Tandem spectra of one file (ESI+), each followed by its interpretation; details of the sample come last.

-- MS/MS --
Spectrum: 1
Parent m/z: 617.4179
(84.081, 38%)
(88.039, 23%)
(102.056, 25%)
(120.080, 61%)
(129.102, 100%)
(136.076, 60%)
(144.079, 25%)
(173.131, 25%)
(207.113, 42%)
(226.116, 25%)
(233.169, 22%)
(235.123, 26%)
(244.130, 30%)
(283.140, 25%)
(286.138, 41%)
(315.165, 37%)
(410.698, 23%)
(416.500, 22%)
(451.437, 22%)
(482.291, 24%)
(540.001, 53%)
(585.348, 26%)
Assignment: By mass alone: 102.056 C4H8NO2+, 88.039 C3H6NO2+, 84.081 C5H10N+. Commonly read as 84.081 (lysine or pipecolate immonium), though other structures fit. Observed at 4.2 min.

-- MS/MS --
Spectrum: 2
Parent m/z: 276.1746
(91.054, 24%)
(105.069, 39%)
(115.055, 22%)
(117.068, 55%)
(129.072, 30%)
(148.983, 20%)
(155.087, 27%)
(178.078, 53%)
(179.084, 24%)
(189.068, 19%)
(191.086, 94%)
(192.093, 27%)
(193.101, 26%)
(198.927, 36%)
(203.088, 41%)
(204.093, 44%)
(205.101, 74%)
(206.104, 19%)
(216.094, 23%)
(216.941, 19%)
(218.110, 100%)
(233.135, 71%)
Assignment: Composition C20H22N+; not identified further. Observed at 4.3 min.

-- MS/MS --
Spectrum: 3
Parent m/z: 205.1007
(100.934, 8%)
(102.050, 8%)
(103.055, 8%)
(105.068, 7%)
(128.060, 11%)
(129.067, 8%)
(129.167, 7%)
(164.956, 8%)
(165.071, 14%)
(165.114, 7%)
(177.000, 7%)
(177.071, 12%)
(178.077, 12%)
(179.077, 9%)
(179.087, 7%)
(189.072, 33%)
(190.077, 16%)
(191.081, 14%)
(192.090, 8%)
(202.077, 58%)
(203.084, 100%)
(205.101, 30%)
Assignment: Best ion formula, uncertain: C16H13+. This scan alone may not settle the call. Observed at 4.5 min.

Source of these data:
MS platform: maXis
Study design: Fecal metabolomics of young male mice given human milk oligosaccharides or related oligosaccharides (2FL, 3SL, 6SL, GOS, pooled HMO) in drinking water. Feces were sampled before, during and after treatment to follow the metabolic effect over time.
Run type: blank
Method: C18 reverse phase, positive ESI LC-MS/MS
Tags: Metabolomics
Accession: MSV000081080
